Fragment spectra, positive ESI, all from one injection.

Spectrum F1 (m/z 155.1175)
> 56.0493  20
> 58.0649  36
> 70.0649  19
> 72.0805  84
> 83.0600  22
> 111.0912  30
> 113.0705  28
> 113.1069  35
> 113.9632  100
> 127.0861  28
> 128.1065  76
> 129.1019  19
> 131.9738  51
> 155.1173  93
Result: Composition C8H15N2O+; not identified further. (p = 0.98). Eluted at 238 s.
Fragment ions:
  56.0493 C3H6N+ (C5H9NO lost)
  58.0649 C3H8N+ (C5H7NO lost)
  70.0649 C4H8N+ (C4H7NO lost)
  72.0805 C4H10N+ (C4H5NO lost)
  83.0600 C4H7N2+ (C4H8O lost)
  111.0912 C6H11N2+ (C2H4O lost)
  113.0705 C5H9N2O+ (C3H6 lost)
  113.1069 C6H13N2+ (C2H2O lost)
  127.0861 C6H11N2O+ (C2H4 lost)
  128.1065 C7H14NO+ (HCN lost)
  129.1019 C6H13N2O+ (C2H2 lost)
  155.1173 precursor

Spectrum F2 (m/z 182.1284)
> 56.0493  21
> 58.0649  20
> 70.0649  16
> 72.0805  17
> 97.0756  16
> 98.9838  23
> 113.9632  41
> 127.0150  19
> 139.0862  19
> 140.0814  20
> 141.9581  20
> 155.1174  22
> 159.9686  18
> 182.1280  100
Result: Composition C9H16N3O+; not identified further. (p = 0.97). Eluted at 238 s.
Fragment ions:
  56.0493 C3H6N+ (C6H10N2O lost)
  58.0649 C3H8N+ (C6H8N2O lost)
  70.0649 C4H8N+ (C5H8N2O lost)
  72.0805 C4H10N+ (C5H6N2O lost)
  97.0756 C5H9N2+ (C4H7NO lost)
  139.0862 C7H11N2O+ (C2H5N lost)
  140.0814 C6H10N3O+ (C3H6 lost)
  155.1174 C8H15N2O+ (HCN lost)
  182.1280 precursor

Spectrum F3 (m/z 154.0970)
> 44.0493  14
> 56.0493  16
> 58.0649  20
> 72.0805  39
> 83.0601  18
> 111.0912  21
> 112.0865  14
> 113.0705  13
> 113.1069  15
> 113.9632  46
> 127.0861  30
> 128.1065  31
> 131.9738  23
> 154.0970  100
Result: Likely formula C7H11N3O ([M+H]+, ion C7H12N3O+). (p = 0.78). Eluted at 238 s.
Fragment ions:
  44.0493 C2H6N+ (C5H6N2O lost)
  56.0493 C3H6N+ (C4H6N2O lost)
  58.0649 C3H8N+ (C4H4N2O lost)
  72.0805 C4H10N+ (C3H2N2O lost)
  83.0601 C4H7N2+ (C3H5NO lost)
  111.0912 C6H11N2+ (HNCO lost)
  112.0865 C5H10N3+ (C2H2O lost)
  113.0705 C5H9N2O+ (C2H3N lost)
  127.0861 C6H11N2O+ (HCN lost)
  154.0970 precursor

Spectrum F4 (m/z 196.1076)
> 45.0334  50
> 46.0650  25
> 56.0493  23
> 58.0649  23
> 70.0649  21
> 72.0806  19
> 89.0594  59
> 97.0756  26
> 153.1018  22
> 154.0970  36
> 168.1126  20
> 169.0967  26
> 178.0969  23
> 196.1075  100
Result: Tentative composition C9H14N3O2+. (p = 0.52). Eluted at 238 s.
Fragment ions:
  45.0334 C2H5O+ (C7H9N3O lost)
  46.0650 C2H8N+ (C7H6N2O2 lost)
  56.0493 C3H6N+ (C6H8N2O2 lost)
  58.0649 C3H8N+ (C6H6N2O2 lost)
  70.0649 C4H8N+ (C5H6N2O2 lost)
  72.0806 C4H10N+ (C5H4N2O2 lost)
  97.0756 C5H9N2+ (C4H5NO2 lost)
  153.1018 C8H13N2O+ (HNCO lost)
  154.0970 C7H12N3O+ (C2H2O lost)
  168.1126 C8H14N3O+ (CO lost)
  169.0967 C8H13N2O2+ (HCN lost)
  178.0969 C9H12N3O+ (H2O lost)
  196.1075 precursor

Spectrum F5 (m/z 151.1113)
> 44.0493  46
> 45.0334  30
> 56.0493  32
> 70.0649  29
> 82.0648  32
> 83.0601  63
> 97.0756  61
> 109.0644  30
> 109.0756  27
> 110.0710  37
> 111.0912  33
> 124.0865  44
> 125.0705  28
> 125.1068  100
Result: Mass differences fit C3H6 to 109.0644. By mass alone: 124.0865 C6H10N3+, 111.0912 C6H11N2+, 110.0710 C5H8N3+, 109.0756 C6H9N2+, 109.0644 C7H9O+, 97.0756 C5H9N2+, 83.0601 C4H7N2+, 82.0648 C5H8N+, 45.0334 C2H5O+. Often a marker: 110.0710 (histidine immonium); isomers are possible. Formula: undetermined. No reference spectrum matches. Eluted at 238 s.

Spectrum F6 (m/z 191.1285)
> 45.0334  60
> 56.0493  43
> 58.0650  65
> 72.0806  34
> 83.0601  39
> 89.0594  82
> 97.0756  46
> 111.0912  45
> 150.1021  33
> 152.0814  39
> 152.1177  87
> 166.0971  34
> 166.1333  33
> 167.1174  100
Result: Tentative composition C10H15N4+. This scan alone may not settle the call. (p = 0.71). Eluted at 239 s.
Fragment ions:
  56.0493 C3H6N+ (C7H9N3 lost)
  58.0650 C3H8N+ (C7H7N3 lost)
  72.0806 C4H10N+ (C6H5N3 lost)
  83.0601 C4H7N2+ (C6H8N2 lost)
  97.0756 C5H9N2+ (C5H6N2 lost)
  111.0912 C6H11N2+ (C4H4N2 lost)
  150.1021 C8H12N3+ (C2H3N lost)
  152.1177 C8H14N3+ (C2HN lost)

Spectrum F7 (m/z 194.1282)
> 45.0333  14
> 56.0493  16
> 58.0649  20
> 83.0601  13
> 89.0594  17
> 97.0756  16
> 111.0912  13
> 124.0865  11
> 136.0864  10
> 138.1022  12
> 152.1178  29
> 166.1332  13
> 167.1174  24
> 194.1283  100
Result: Tentative composition C10H16N3O+. Possibly formed in the source. (p = 0.78). Eluted at 240 s.
Fragment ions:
  45.0333 C2H5O+ (C8H11N3 lost)
  56.0493 C3H6N+ (C7H10N2O lost)
  58.0649 C3H8N+ (C7H8N2O lost)
  83.0601 C4H7N2+ (C6H9NO lost)
  97.0756 C5H9N2+ (C5H7NO lost)
  111.0912 C6H11N2+ (C4H5NO lost)
  124.0865 C6H10N3+ (C4H6O lost)
  136.0864 C7H10N3+ (C3H6O lost)
  138.1022 C7H12N3+ (C3H4O lost)
  152.1178 C8H14N3+ (C2H2O lost)
  166.1332 C9H16N3+ (CO lost)
  167.1174 C9H15N2O+ (HCN lost)
  194.1283 precursor

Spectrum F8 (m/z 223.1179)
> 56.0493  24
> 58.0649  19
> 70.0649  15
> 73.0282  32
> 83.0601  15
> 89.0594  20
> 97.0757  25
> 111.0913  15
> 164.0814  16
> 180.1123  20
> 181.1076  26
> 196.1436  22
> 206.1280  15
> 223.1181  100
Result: Tentative composition C10H15N4O2+. This scan alone may not settle the call. (p = 0.86). Eluted at 240 s.
Fragment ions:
  56.0493 C3H6N+ (C7H9N3O2 lost)
  58.0649 C3H8N+ (C7H7N3O2 lost)
  70.0649 C4H8N+ (C6H7N3O2 lost)
  73.0282 C3H5O2+ (C7H10N4 lost)
  83.0601 C4H7N2+ (C6H8N2O2 lost)
  97.0757 C5H9N2+ (C5H6N2O2 lost)
  111.0913 C6H11N2+ (C4H4N2O2 lost)
  164.0814 C8H10N3O+ (C2H5NO lost)
  180.1123 C9H14N3O+ (HNCO lost)
  181.1076 C8H13N4O+ (C2H2O lost)
  223.1181 precursor

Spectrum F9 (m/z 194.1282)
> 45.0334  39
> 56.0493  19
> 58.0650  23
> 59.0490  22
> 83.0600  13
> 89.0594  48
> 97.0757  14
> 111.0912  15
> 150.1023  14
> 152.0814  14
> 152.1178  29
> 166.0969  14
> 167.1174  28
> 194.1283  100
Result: Tentative composition C10H16N3O+. Possibly formed in the source. (p = 0.77). Eluted at 240 s.
Fragment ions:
  45.0334 C2H5O+ (C8H11N3 lost)
  56.0493 C3H6N+ (C7H10N2O lost)
  58.0650 C3H8N+ (C7H8N2O lost)
  59.0490 C3H7O+ (C7H9N3 lost)
  83.0600 C4H7N2+ (C6H9NO lost)
  97.0757 C5H9N2+ (C5H7NO lost)
  111.0912 C6H11N2+ (C4H5NO lost)
  150.1023 C8H12N3+ (C2H4O lost)
  152.0814 C7H10N3O+ (C3H6 lost)
  152.1178 C8H14N3+ (C2H2O lost)
  166.0969 C8H12N3O+ (C2H4 lost)
  167.1174 C9H15N2O+ (HCN lost)
  194.1283 precursor

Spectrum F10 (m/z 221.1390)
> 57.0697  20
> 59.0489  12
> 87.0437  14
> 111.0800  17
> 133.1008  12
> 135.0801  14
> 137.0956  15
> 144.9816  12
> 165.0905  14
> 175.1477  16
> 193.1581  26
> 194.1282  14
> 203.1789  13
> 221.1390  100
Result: Likely formula C11H16N4O ([M+H]+, ion C11H17N4O+). This scan alone may not settle the call. (p = 0.73). Eluted at 241 s.
Fragment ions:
  57.0697 C4H9+ (C7H8N4O lost)
  59.0489 C3H7O+ (C8H10N4 lost)
  111.0800 C7H11O+ (C4H6N4 lost)
  135.0801 C9H11O+ (C2H6N4 lost)
  137.0956 C9H13O+ (C2H4N4 lost)
  194.1282 C10H16N3O+ (HCN lost)
  221.1390 precursor

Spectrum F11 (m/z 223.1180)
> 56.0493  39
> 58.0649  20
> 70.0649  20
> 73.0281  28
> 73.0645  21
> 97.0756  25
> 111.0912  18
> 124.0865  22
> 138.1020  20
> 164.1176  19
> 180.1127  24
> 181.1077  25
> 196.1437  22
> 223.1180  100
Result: Likely formula C10H14N4O2 ([M+H]+, ion C10H15N4O2+). This scan alone may not settle the call. (p = 0.80). Eluted at 242 s.
Fragment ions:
  56.0493 C3H6N+ (C7H9N3O2 lost)
  58.0649 C3H8N+ (C7H7N3O2 lost)
  70.0649 C4H8N+ (C6H7N3O2 lost)
  73.0281 C3H5O2+ (C7H10N4 lost)
  73.0645 C4H9O+ (C6H6N4O lost)
  97.0756 C5H9N2+ (C5H6N2O2 lost)
  111.0912 C6H11N2+ (C4H4N2O2 lost)
  124.0865 C6H10N3+ (C4H5NO2 lost)
  138.1020 C7H12N3+ (C3H3NO2 lost)
  164.1176 C9H14N3+ (CHNO2 lost)
  180.1127 C9H14N3O+ (HNCO lost)
  181.1077 C8H13N4O+ (C2H2O lost)
  223.1180 precursor

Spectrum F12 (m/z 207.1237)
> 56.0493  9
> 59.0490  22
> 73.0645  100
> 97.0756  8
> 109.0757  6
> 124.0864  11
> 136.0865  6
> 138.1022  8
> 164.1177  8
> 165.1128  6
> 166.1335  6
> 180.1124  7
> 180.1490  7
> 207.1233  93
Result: Tentative composition C10H15N4O+. (p = 0.82). Eluted at 242 s.
Fragment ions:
  56.0493 C3H6N+ (C7H9N3O lost)
  59.0490 C3H7O+ (C7H8N4 lost)
  73.0645 C4H9O+ (C6H6N4 lost)
  97.0756 C5H9N2+ (C5H6N2O lost)
  109.0757 C6H9N2+ (C4H6N2O lost)
  124.0864 C6H10N3+ (C4H5NO lost)
  136.0865 C7H10N3+ (C3H5NO lost)
  138.1022 C7H12N3+ (C3H3NO lost)
  164.1177 C9H14N3+ (HNCO lost)
  165.1128 C8H13N4+ (C2H2O lost)
  180.1124 C9H14N3O+ (HCN lost)
  207.1233 precursor

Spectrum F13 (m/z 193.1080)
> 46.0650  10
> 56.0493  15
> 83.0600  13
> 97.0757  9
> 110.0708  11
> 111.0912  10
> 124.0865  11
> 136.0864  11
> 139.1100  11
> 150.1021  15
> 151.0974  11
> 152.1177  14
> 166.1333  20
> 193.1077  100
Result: Tentative composition C9H13N4O+. The call may need more than this one scan. (p = 0.78). Eluted at 242 s.
Fragment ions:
  46.0650 C2H8N+ (C7H5N3O lost)
  56.0493 C3H6N+ (C6H7N3O lost)
  83.0600 C4H7N2+ (C5H6N2O lost)
  97.0757 C5H9N2+ (C4H4N2O lost)
  110.0708 C5H8N3+ (C4H5NO lost)
  111.0912 C6H11N2+ (C3H2N2O lost)
  124.0865 C6H10N3+ (C3H3NO lost)
  136.0864 C7H10N3+ (C2H3NO lost)
  150.1021 C8H12N3+ (HNCO lost)
  151.0974 C7H11N4+ (C2H2O lost)
  193.1077 precursor

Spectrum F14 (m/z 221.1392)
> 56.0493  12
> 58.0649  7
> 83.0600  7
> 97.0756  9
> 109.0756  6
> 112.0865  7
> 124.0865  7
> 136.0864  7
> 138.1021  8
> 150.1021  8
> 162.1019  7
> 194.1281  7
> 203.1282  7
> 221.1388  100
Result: Tentative composition C11H17N4O+. This scan alone may not settle the call. (p = 0.81). Eluted at 242 s.
Fragment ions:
  56.0493 C3H6N+ (C8H11N3O lost)
  58.0649 C3H8N+ (C8H9N3O lost)
  83.0600 C4H7N2+ (C7H10N2O lost)
  97.0756 C5H9N2+ (C6H8N2O lost)
  109.0756 C6H9N2+ (C5H8N2O lost)
  112.0865 C5H10N3+ (C6H7NO lost)
  124.0865 C6H10N3+ (C5H7NO lost)
  136.0864 C7H10N3+ (C4H7NO lost)
  138.1021 C7H12N3+ (C4H5NO lost)
  150.1021 C8H12N3+ (C3H5NO lost)
  162.1019 C9H12N3+ (C2H5NO lost)
  194.1281 C10H16N3O+ (HCN lost)
  203.1282 C11H15N4+ (H2O lost)
  221.1388 precursor

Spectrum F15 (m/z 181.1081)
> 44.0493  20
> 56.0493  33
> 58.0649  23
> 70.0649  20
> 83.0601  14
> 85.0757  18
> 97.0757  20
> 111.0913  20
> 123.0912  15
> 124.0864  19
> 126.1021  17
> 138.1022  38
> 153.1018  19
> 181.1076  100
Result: Tentative composition C8H13N4O+. (p = 0.88). Eluted at 242 s.
Fragment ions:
  44.0493 C2H6N+ (C6H7N3O lost)
  56.0493 C3H6N+ (C5H7N3O lost)
  58.0649 C3H8N+ (C5H5N3O lost)
  70.0649 C4H8N+ (C4H5N3O lost)
  83.0601 C4H7N2+ (C4H6N2O lost)
  85.0757 C4H9N2+ (C4H4N2O lost)
  97.0757 C5H9N2+ (C3H4N2O lost)
  111.0913 C6H11N2+ (C2H2N2O lost)
  123.0912 C7H11N2+ (CH2N2O lost)
  124.0864 C6H10N3+ (C2H3NO lost)
  126.1021 C6H12N3+ (C2HNO lost)
  138.1022 C7H12N3+ (HNCO lost)
  181.1076 precursor

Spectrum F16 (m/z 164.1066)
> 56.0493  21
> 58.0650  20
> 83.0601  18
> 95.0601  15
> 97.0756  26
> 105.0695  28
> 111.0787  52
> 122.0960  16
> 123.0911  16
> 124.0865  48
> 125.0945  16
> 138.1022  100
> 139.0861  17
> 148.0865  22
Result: Mass differences fit C2H2O to 122.0960. By mass alone: 148.0865 C8H10N3+, 124.0865 C6H10N3+, 123.0911 C7H11N2+, 122.0960 C8H12N+, 105.0695 C8H9+, 97.0756 C5H9N2+, 95.0601 C5H7N2+, 58.0650 C3H8N+, 56.0493 C3H6N+. Formula: undetermined. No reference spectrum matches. Eluted at 244 s.

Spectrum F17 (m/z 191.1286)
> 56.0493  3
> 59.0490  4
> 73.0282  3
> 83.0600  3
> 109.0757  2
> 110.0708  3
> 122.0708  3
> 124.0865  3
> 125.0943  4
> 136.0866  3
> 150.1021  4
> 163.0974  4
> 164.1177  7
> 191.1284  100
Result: Tentative composition C10H15N4+. (p = 0.72). Eluted at 244 s.
Fragment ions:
  56.0493 C3H6N+ (C7H9N3 lost)
  83.0600 C4H7N2+ (C6H8N2 lost)
  109.0757 C6H9N2+ (C4H6N2 lost)
  110.0708 C5H8N3+ (C5H7N lost)
  122.0708 C6H8N3+ (C4H7N lost)
  124.0865 C6H10N3+ (C4H5N lost)
  136.0866 C7H10N3+ (C3H5N lost)
  150.1021 C8H12N3+ (C2H3N lost)
  163.0974 C8H11N4+ (C2H4 lost)
  164.1177 C9H14N3+ (HCN lost)
  191.1284 precursor

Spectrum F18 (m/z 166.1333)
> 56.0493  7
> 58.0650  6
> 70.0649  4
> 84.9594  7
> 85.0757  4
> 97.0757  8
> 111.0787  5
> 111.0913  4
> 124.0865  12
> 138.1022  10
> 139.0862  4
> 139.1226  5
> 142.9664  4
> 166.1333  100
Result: [M+H]+ of C9H15N3; a weak lead is tetrydamine, CNc1c2c(nn1C)CCCC2 or something close to it. (p = 0.54). Eluted at 244 s.
Fragment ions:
  56.0493 C3H6N+ (C6H10N2 lost)
  58.0650 C3H8N+ (C6H8N2 lost)
  70.0649 C4H8N+ (C5H8N2 lost)
  85.0757 C4H9N2+ (C5H7N lost)
  97.0757 C5H9N2+ (C4H7N lost)
  111.0913 C6H11N2+ (C3H5N lost)
  124.0865 C6H10N3+ (C3H6 lost)
  138.1022 C7H12N3+ (C2H4 lost)
  139.1226 C8H15N2+ (HCN lost)
  166.1333 precursor
Candidates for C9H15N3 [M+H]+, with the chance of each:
  tetrydamine, CNc1c2c(nn1C)CCCC2 10%
  not listed 90%

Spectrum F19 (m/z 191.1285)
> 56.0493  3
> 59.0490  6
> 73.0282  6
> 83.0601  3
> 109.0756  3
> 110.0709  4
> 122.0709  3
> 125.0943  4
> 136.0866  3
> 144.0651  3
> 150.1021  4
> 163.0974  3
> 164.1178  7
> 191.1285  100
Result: Tentative composition C10H15N4+. (p = 0.82). Eluted at 244 s.
Fragment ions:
  56.0493 C3H6N+ (C7H9N3 lost)
  83.0601 C4H7N2+ (C6H8N2 lost)
  109.0756 C6H9N2+ (C4H6N2 lost)
  110.0709 C5H8N3+ (C5H7N lost)
  122.0709 C6H8N3+ (C4H7N lost)
  136.0866 C7H10N3+ (C3H5N lost)
  150.1021 C8H12N3+ (C2H3N lost)
  163.0974 C8H11N4+ (C2H4 lost)
  164.1178 C9H14N3+ (HCN lost)
  191.1285 precursor

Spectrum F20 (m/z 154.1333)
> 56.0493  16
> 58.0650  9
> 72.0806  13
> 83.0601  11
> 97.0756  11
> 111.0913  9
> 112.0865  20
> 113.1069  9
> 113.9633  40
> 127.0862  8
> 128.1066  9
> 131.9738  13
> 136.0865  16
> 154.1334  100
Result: Likely formula C8H15N3 ([M+H]+, ion C8H16N3+). (p = 0.86). Eluted at 245 s.
Fragment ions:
  56.0493 C3H6N+ (C5H10N2 lost)
  58.0650 C3H8N+ (C5H8N2 lost)
  72.0806 C4H10N+ (C4H6N2 lost)
  83.0601 C4H7N2+ (C4H9N lost)
  97.0756 C5H9N2+ (C3H7N lost)
  111.0913 C6H11N2+ (C2H5N lost)
  112.0865 C5H10N3+ (C3H6 lost)
  113.1069 C6H13N2+ (C2H3N lost)
  154.1334 precursor

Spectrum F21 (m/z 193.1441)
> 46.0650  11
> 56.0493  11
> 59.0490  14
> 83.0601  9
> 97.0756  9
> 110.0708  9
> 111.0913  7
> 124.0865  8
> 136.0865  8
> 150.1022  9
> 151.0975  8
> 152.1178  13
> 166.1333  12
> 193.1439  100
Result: Tentative composition C10H17N4+. (p = 0.53). Eluted at 245 s.
Fragment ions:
  46.0650 C2H8N+ (C8H9N3 lost)
  56.0493 C3H6N+ (C7H11N3 lost)
  83.0601 C4H7N2+ (C6H10N2 lost)
  97.0756 C5H9N2+ (C5H8N2 lost)
  110.0708 C5H8N3+ (C5H9N lost)
  111.0913 C6H11N2+ (C4H6N2 lost)
  124.0865 C6H10N3+ (C4H7N lost)
  136.0865 C7H10N3+ (C3H7N lost)
  150.1022 C8H12N3+ (C2H5N lost)
  151.0975 C7H11N4+ (C3H6 lost)
  152.1178 C8H14N3+ (C2H3N lost)
  166.1333 C9H16N3+ (HCN lost)
  193.1439 precursor

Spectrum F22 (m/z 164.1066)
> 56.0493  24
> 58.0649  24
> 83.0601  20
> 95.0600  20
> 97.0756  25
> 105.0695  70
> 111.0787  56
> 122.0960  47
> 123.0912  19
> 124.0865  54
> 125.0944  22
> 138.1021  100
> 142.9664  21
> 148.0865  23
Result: Mass differences fit C2H2O to 122.0960. By mass alone: 148.0865 C8H10N3+, 124.0865 C6H10N3+, 123.0912 C7H11N2+, 122.0960 C8H12N+, 105.0695 C8H9+, 97.0756 C5H9N2+, 95.0600 C5H7N2+, 58.0649 C3H8N+, 56.0493 C3H6N+. Formula: undetermined. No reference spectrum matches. Eluted at 245 s.

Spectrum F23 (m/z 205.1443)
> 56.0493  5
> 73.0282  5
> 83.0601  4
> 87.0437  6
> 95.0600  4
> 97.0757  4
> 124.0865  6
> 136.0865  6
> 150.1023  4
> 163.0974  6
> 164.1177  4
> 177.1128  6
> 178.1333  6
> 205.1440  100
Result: Tentative composition C11H17N4+. (p = 0.60). Eluted at 245 s.
Fragment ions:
  56.0493 C3H6N+ (C8H11N3 lost)
  83.0601 C4H7N2+ (C7H10N2 lost)
  95.0600 C5H7N2+ (C6H10N2 lost)
  97.0757 C5H9N2+ (C6H8N2 lost)
  124.0865 C6H10N3+ (C5H7N lost)
  136.0865 C7H10N3+ (C4H7N lost)
  150.1023 C8H12N3+ (C3H5N lost)
  163.0974 C8H11N4+ (C3H6 lost)
  164.1177 C9H14N3+ (C2H3N lost)
  178.1333 C10H16N3+ (HCN lost)
  205.1440 precursor

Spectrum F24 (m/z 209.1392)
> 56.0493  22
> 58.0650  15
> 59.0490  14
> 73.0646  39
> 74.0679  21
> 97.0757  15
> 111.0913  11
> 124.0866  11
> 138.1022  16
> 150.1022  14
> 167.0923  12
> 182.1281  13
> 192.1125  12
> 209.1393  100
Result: Tentative composition C10H17N4O+. Another ion of the same compound would help confirm this. (p = 0.72). Eluted at 245 s.
Fragment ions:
  56.0493 C3H6N+ (C7H11N3O lost)
  58.0650 C3H8N+ (C7H9N3O lost)
  59.0490 C3H7O+ (C7H10N4 lost)
  73.0646 C4H9O+ (C6H8N4 lost)
  97.0757 C5H9N2+ (C5H8N2O lost)
  111.0913 C6H11N2+ (C4H6N2O lost)
  124.0866 C6H10N3+ (C4H7NO lost)
  138.1022 C7H12N3+ (C3H5NO lost)
  150.1022 C8H12N3+ (C2H5NO lost)
  167.0923 C7H11N4O+ (C3H6 lost)
  182.1281 C9H16N3O+ (HCN lost)
  192.1125 C10H14N3O+ (NH3 lost)
  209.1393 precursor

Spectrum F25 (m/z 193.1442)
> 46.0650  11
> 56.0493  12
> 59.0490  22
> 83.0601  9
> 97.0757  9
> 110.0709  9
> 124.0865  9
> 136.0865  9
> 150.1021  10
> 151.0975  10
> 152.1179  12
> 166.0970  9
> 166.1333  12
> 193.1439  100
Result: Tentative composition C10H17N4+. (p = 0.53). Eluted at 245 s.
Fragment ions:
  46.0650 C2H8N+ (C8H9N3 lost)
  56.0493 C3H6N+ (C7H11N3 lost)
  83.0601 C4H7N2+ (C6H10N2 lost)
  97.0757 C5H9N2+ (C5H8N2 lost)
  110.0709 C5H8N3+ (C5H9N lost)
  124.0865 C6H10N3+ (C4H7N lost)
  136.0865 C7H10N3+ (C3H7N lost)
  150.1021 C8H12N3+ (C2H5N lost)
  151.0975 C7H11N4+ (C3H6 lost)
  152.1179 C8H14N3+ (C2H3N lost)
  166.1333 C9H16N3+ (HCN lost)
  193.1439 precursor

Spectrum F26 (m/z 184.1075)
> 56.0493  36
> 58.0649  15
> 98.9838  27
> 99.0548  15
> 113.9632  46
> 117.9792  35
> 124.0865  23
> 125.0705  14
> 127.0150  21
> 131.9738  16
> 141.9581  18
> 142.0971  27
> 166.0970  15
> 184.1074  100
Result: Composition C8H14N3O2+; not identified further. This scan alone may not settle the call. (p = 0.97). Eluted at 245 s.
Fragment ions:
  56.0493 C3H6N+ (C5H8N2O2 lost)
  58.0649 C3H8N+ (C5H6N2O2 lost)
  99.0548 C4H7N2O+ (C4H7NO lost)
  124.0865 C6H10N3+ (C2H4O2 lost)
  125.0705 C6H9N2O+ (C2H5NO lost)
  142.0971 C6H12N3O+ (C2H2O lost)
  166.0970 C8H12N3O+ (H2O lost)
  184.1074 precursor

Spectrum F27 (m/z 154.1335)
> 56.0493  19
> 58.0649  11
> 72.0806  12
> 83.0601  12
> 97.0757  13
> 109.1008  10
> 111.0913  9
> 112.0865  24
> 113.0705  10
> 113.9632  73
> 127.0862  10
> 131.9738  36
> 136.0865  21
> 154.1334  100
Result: Likely formula C8H15N3 ([M+H]+, ion C8H16N3+). Eluted at 246 s.

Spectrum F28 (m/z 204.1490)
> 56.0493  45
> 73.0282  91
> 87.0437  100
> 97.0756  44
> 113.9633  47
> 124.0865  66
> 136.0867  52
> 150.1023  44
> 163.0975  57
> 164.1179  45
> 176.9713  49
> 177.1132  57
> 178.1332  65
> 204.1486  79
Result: Tentative composition C12H18N3+. (p = 0.53). Eluted at 246 s.
Fragment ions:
  56.0493 C3H6N+ (C9H12N2 lost)
  97.0756 C5H9N2+ (C7H9N lost)
  124.0865 C6H10N3+ (C6H8 lost)
  136.0867 C7H10N3+ (C5H8 lost)
  150.1023 C8H12N3+ (C4H6 lost)
  164.1179 C9H14N3+ (C3H4 lost)
  178.1332 C10H16N3+ (C2H2 lost)
  204.1486 precursor

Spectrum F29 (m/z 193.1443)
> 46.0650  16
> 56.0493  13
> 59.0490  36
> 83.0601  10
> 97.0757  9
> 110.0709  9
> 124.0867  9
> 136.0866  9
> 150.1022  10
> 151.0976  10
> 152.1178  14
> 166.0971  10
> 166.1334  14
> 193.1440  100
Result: Tentative composition C10H17N4+. (p = 0.53). Eluted at 246 s.
Fragment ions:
  46.0650 C2H8N+ (C8H9N3 lost)
  56.0493 C3H6N+ (C7H11N3 lost)
  83.0601 C4H7N2+ (C6H10N2 lost)
  97.0757 C5H9N2+ (C5H8N2 lost)
  110.0709 C5H8N3+ (C5H9N lost)
  124.0867 C6H10N3+ (C4H7N lost)
  136.0866 C7H10N3+ (C3H7N lost)
  150.1022 C8H12N3+ (C2H5N lost)
  151.0976 C7H11N4+ (C3H6 lost)
  152.1178 C8H14N3+ (C2H3N lost)
  166.1334 C9H16N3+ (HCN lost)
  193.1440 precursor

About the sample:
Source: Archangium primigenium
Mass spectrometer: Orbitrap Fusion
Method: Orbitrap Fusion
Title: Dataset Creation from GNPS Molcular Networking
Tags: Archangium
Repository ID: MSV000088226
